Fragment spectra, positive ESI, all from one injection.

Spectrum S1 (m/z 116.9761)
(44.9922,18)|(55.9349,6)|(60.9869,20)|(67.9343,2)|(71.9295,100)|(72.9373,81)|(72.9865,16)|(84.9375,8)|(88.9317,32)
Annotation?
Likely inorganic or metal-containing ion.

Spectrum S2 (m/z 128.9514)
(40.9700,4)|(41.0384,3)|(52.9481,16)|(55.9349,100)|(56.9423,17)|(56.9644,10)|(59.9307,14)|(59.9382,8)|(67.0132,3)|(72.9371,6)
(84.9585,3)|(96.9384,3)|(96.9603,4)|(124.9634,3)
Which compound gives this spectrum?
Likely inorganic or metal-containing ion.

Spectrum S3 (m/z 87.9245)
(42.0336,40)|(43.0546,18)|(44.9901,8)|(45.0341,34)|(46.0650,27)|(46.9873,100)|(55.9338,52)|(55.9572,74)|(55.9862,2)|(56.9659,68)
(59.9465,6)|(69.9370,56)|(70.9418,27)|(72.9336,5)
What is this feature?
Likely inorganic or metal-containing ion.

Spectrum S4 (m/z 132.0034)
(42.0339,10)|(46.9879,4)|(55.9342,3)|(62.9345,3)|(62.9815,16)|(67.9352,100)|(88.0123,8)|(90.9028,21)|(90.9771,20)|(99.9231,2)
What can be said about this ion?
Likely inorganic or metal-containing ion.

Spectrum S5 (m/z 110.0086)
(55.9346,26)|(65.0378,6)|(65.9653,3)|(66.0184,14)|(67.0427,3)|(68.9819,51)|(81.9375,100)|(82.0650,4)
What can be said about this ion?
Likely inorganic or metal-containing ion.

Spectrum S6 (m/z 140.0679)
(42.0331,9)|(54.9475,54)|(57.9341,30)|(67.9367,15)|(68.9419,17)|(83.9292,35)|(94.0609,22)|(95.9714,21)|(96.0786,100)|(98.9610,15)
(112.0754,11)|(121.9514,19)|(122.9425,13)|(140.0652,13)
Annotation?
Ion formula probably C5H11NNaO2+. This spectrum alone may not be enough to confirm it. Much of the strong signal is not assigned to this ion.

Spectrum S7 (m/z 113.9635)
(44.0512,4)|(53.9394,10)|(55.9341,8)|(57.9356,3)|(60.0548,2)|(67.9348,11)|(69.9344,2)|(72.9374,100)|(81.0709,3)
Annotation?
Likely inorganic or metal-containing ion.

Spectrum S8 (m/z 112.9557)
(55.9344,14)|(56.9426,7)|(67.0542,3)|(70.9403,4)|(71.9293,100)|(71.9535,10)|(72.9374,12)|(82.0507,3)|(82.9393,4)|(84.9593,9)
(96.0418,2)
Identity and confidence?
Likely inorganic or metal-containing ion.

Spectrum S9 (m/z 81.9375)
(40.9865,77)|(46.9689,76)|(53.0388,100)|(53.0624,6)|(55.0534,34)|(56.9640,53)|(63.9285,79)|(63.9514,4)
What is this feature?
Likely inorganic or metal-containing ion.

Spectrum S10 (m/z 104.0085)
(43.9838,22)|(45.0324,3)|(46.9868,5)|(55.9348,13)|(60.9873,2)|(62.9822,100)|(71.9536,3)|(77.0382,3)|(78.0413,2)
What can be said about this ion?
Likely inorganic or metal-containing ion.

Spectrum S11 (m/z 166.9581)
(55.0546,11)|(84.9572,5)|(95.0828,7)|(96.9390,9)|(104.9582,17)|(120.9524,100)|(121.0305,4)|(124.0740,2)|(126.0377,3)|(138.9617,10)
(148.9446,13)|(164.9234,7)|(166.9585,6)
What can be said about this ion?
Likely inorganic or metal-containing ion.

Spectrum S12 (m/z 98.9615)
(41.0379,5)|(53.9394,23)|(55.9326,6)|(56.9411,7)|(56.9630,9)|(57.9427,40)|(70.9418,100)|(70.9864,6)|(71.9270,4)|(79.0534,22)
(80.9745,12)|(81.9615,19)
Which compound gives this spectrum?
Likely inorganic or metal-containing ion.

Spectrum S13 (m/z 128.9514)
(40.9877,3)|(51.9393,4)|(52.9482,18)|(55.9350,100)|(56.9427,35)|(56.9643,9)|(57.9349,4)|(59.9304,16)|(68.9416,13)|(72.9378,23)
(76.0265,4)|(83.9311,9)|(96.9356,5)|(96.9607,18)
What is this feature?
Likely inorganic or metal-containing ion.

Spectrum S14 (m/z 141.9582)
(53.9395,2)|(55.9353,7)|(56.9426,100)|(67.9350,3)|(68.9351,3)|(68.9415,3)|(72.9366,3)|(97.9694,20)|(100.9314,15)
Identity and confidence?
Likely inorganic or metal-containing ion.

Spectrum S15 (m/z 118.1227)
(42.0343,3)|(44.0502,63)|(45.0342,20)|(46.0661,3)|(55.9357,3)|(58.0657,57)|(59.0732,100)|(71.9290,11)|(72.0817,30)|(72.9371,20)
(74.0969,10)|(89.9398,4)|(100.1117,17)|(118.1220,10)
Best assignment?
Tentatively N,N-Diethylethanolamine, CCN(CC)CCO (C6H15NO, [M+H]+). This spectrum alone may not be enough to confirm it.
Peak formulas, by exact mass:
  118.1220 precursor
  100.1117 C6H14N+ loss of H2O
  74.0969 C4H12N+ loss of C2H4O
  58.0657 C3H8N+ loss of C3H8O
  45.0342 C2H5O+ loss of C4H11N
  44.0502 C2H6N+ loss of C4H10O
Chance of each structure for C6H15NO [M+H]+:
  N,N-Diethylethanolamine, CCN(CC)CCO (0.55)
  other (0.45)

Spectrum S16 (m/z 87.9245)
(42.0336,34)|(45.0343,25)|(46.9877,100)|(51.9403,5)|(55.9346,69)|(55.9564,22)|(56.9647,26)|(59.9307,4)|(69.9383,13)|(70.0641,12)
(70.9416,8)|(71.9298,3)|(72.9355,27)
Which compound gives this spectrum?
Likely inorganic or metal-containing ion.

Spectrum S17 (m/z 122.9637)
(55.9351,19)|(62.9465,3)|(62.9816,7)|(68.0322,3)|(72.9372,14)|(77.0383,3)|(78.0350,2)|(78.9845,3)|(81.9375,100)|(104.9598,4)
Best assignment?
Likely inorganic or metal-containing ion.

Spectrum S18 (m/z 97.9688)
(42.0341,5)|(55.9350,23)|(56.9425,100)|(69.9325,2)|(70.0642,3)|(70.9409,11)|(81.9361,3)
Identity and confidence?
Likely inorganic or metal-containing ion.

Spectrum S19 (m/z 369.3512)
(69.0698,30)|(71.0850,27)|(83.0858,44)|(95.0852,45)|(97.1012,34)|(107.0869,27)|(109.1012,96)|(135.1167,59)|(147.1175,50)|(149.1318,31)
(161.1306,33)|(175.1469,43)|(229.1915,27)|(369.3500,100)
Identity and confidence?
Tentatively 5-beta-cholestan-3-beta,6-beta-diol, CC(C)CCCC(C)C1CCC2C3CC(O)C4CC(O)CCC4(C)C3CCC12C or a related isomer (C27H48O2, [M+H-2H2O]+).
Peak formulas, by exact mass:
  369.3500 precursor
  175.1469 C13H19+
  149.1318 C11H17+
  135.1167 C10H15+
  109.1012 C8H13+
  97.1012 C7H13+
  95.0852 C7H11+
  83.0858 C6H11+
  71.0850 C5H11+
  69.0698 C5H9+
Chance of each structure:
  Cholesterol, CC(C)CCCC(C)C1CCC2C3CC=C4CC(O)CCC4(C)C3CCC12C as [M+H-H2O]+ (0.30)
  5-beta-cholestan-3-beta,6-beta-diol, CC(C)CCCC(C)C1CCC2C3CC(O)C4CC(O)CCC4(C)C3CCC12C as [M+H-2H2O]+ (0.05)
  other (0.65)

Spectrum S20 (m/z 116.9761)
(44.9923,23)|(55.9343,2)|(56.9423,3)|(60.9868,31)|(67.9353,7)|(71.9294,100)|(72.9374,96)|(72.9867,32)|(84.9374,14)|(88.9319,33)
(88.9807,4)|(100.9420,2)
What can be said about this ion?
Likely inorganic or metal-containing ion.

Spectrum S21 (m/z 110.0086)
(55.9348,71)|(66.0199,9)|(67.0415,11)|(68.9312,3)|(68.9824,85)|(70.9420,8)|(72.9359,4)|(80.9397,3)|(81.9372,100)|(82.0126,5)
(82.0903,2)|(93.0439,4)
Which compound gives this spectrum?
Likely inorganic or metal-containing ion.

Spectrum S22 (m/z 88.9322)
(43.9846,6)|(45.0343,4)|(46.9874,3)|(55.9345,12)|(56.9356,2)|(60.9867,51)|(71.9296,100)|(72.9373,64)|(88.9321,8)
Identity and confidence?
Likely inorganic or metal-containing ion.

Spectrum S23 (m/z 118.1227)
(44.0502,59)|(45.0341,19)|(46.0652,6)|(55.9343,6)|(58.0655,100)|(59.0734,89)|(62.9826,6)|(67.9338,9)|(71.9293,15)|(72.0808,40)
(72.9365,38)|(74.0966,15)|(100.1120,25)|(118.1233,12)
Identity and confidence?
[M+H]+ of C6H15NO, probably N,N-Diethylethanolamine, CCN(CC)CCO.
Peak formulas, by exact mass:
  118.1233 precursor
  100.1120 C6H14N+ loss of H2O
  74.0966 C4H12N+ loss of C2H4O
  72.0808 C4H10N+ loss of C2H6O
  58.0655 C3H8N+ loss of C3H8O
  46.0652 C2H8N+ loss of C4H8O
  45.0341 C2H5O+ loss of C4H11N
  44.0502 C2H6N+ loss of C4H10O
Chance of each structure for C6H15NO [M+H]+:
  N,N-Diethylethanolamine, CCN(CC)CCO (0.84)
  other (0.16)

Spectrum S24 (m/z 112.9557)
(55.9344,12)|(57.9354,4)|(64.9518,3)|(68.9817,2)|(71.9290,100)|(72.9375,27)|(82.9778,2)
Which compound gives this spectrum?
Likely inorganic or metal-containing ion.

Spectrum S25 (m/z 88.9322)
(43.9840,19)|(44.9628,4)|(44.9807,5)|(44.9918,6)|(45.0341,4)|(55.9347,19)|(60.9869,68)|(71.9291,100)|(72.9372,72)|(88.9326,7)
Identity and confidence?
Likely inorganic or metal-containing ion.

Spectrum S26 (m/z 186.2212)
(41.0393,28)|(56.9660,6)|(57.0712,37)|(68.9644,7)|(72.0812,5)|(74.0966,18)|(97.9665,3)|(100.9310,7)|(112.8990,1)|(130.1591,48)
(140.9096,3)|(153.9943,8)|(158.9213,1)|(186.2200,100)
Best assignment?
Ion formula probably C12H28N+. This spectrum alone may not be enough to confirm it.
Peak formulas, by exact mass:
  186.2200 precursor
  130.1591 C8H20N+ loss of C4H8
  74.0966 C4H12N+
  72.0812 C4H10N+
  41.0393 C3H5+

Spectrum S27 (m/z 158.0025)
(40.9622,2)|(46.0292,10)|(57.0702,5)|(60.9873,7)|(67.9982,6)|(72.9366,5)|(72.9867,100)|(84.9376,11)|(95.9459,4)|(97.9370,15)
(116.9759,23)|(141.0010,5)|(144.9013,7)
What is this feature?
Likely inorganic or metal-containing ion.

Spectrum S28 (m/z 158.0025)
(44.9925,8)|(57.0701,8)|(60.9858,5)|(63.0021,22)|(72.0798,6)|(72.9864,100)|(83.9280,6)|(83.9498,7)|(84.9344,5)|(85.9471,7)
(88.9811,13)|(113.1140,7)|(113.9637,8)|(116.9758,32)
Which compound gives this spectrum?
Likely inorganic or metal-containing ion.

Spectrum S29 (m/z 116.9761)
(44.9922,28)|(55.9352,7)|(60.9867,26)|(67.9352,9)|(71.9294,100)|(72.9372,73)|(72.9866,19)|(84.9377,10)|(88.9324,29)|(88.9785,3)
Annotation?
Likely inorganic or metal-containing ion.

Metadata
Source: Homo sapiens
MS platform: 6545 Q-TOF LC/MS
Data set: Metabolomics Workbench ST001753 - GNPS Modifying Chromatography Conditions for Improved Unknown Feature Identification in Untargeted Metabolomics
